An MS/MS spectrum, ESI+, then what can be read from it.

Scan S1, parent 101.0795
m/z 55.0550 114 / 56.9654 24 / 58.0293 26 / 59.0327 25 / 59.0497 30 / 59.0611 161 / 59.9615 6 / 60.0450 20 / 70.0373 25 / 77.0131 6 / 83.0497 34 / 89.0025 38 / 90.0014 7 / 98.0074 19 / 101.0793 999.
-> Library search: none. No formula scored well. Mass differences fit CH5N to 70.0373, C3H6 to 59.0327. Observed at 0.5 min.

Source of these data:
Mass spectrometer: Q Exactive Plus
Extract: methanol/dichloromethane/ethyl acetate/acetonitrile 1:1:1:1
Material: backyard soil
State: OK
Method: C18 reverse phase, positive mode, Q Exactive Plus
Setting: city: Newalla
Title: Universtiy of Oklahoma USA soils 2019
Tags: soil, citizen science
